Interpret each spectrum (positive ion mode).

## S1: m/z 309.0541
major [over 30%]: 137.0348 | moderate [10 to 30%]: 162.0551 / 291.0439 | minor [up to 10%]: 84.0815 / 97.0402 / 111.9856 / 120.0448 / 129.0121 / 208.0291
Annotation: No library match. Formula candidates: C13H13N2O5S+ 0.85. The first would be C13H12N2O5S as [M+H]+. Assuming C13H13N2O5S+: assigned ions: 291.0439 C13H11N2O4S+, 162.0551 C9H8NO2+, 137.0348 C6H5N2O2+, 129.0121 C4H5N2OS+, 120.0448 C7H6NO+, 111.9856 C4H2NOS+. Precursor loses H2O to 291.0439. Observed at 567 s.

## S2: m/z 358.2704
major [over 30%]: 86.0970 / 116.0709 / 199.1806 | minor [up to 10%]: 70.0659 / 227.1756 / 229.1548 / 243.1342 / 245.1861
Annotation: Likely formula C18H35N3O4 ([M+H]+, ion C18H36N3O4+). Estimated probability 0.95. Observed at 567 s.
Fragment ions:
70.0659: C4H8N+
86.0970: C5H12N+
116.0709: C5H10NO2+
199.1806: C11H23N2O+ (loss of C7H13NO3)
227.1756: C12H23N2O2+ (loss of C6H13NO2)
229.1548: C11H21N2O3+ (loss of C7H15NO)
243.1342: C11H19N2O4+ (loss of C7H17N)
245.1861: C12H25N2O3+ (loss of C6H11NO)
Ranked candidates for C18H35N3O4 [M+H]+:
Leu-leu-leu, CC(C)CC(N)C(=O)NC(CC(C)C)C(=O)NC(CC(C)C)C(=O)O, p=0.15
Ile-Ile-Ile, CCC(C)C(N)C(=O)NC(C(=O)NC(C(=O)O)C(C)CC)C(C)CC, p=0.04
other, p=0.81

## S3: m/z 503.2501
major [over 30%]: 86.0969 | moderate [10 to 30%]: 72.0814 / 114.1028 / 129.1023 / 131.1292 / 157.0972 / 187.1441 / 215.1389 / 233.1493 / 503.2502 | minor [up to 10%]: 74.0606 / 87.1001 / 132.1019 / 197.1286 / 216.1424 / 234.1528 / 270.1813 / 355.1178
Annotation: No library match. Formula candidates: C25H35N4O7+ 0.58. The first would be C25H34N4O7 as [M+H]+. Assuming C25H35N4O7+: main product ions: 270.1813 C13H24N3O3+, 233.1493 C10H21N2O4+, 215.1389 C10H19N2O3+, 197.1286 C10H17N2O2+, 187.1441 C9H19N2O2+, 157.0972 C7H13N2O2+, 132.1019 C6H14NO2+, 131.1292 C5H15N4+, 129.1023 C6H13N2O+, 114.1028 C5H12N3+, 86.0969 C5H12N+, 74.0606 C3H8NO+, 72.0814 C4H10N+. Observed at 568 s.

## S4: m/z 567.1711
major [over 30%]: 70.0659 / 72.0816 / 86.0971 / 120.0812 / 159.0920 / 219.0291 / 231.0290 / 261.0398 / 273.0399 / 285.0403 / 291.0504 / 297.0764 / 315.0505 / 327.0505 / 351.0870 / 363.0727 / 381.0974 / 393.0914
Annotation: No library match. No formula scored well. Fragments with one fitting formula: 159.0920 C10H11N2+, 120.0812 C8H10N+, 86.0971 C5H12N+, 72.0816 C4H10N+, 70.0659 C4H8N+. Commonly read as 159.0920 (tryptophan immonium), 120.0812 (phenylalanine immonium), 86.0971 (leucine or isoleucine immonium), though other structures fit. Observed at 568 s.

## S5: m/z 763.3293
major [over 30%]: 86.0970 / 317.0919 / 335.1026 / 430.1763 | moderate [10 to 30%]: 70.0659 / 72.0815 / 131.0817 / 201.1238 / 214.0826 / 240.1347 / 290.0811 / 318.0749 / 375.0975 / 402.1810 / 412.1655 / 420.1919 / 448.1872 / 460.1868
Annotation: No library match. No formula scored well. Fragments with one fitting formula: 131.0817 C5H11N2O2+, 86.0970 C5H12N+, 72.0815 C4H10N+, 70.0659 C4H8N+. Commonly read as 86.0970 (leucine or isoleucine immonium), 70.0659 (proline immonium), though other structures fit. Observed at 568 s.

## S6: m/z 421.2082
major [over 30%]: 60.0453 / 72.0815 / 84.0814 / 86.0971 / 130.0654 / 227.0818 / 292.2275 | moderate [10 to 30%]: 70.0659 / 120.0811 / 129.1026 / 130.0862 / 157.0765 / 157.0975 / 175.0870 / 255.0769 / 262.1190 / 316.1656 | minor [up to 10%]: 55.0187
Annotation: Ion formula probably C20H29N4O6+. This ion alone may not settle the call. Estimated probability 0.73. Observed at 568 s.
Fragment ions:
55.0187: C3H3O+
60.0453: C2H6NO+
70.0659: C4H8N+
72.0815: C4H10N+
84.0814: C5H10N+
86.0971: C5H12N+
120.0811: C8H10N+
129.1026: C6H13N2O+
130.0654: C9H8N+
130.0862: C6H12NO2+
157.0765: C10H9N2+
157.0975: C7H13N2O2+
175.0870: C10H11N2O+
227.0818: C13H11N2O2+ (loss of C7H18N2O4)
262.1190: C13H16N3O3+ (loss of C7H13NO3)
316.1656: C17H22N3O3+ (loss of C3H7NO3)

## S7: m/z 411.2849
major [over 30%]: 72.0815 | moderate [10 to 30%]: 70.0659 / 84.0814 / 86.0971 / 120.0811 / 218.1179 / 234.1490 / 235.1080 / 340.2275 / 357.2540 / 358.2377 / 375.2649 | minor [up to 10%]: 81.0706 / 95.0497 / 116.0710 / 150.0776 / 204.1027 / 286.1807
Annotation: Ion formula probably C22H39N2O5+. This scan alone may not settle the call. Estimated probability 0.90. Observed at 569 s.
Fragment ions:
70.0659: C4H8N+
72.0815: C4H10N+
81.0706: C6H9+
84.0814: C5H10N+
86.0971: C5H12N+
95.0497: C6H7O+
116.0710: C5H10NO2+
120.0811: C8H10N+
150.0776: C5H12NO4+
204.1027: C12H14NO2+
218.1179: C13H16NO2+ (loss of C9H23NO3)
234.1490: C14H20NO2+ (loss of C8H19NO3)
340.2275: C22H30NO2+ (loss of H9NO3)
357.2540: C22H33N2O2+ (loss of 3 H2O)
358.2377: C22H32NO3+ (loss of 2 H2O + NH3)
375.2649: C22H35N2O3+ (loss of 2 H2O)

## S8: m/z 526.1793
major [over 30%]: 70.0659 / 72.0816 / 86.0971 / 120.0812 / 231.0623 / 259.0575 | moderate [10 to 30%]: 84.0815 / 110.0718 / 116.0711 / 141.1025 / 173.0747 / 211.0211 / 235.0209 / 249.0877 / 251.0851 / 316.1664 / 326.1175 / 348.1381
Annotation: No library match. No formula scored well. Fragments with one fitting formula: 120.0812 C8H10N+, 116.0711 C5H10NO2+, 110.0718 C5H8N3+, 86.0971 C5H12N+, 84.0815 C5H10N+, 72.0816 C4H10N+, 70.0659 C4H8N+. Commonly read as 120.0812 (phenylalanine immonium), 86.0971 (leucine or isoleucine immonium), 70.0659 (proline immonium), though other structures fit. Observed at 569 s.

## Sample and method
Organism: Mus musculus
Acquired on: Q-Exactive
Study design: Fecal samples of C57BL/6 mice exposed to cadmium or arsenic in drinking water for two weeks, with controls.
Sample metadata: medium: drinking water; strain: C57BL/6; material: feces; method: nanoLC Q-Exactive positive DDA; time: 2 weeks exposure
Title: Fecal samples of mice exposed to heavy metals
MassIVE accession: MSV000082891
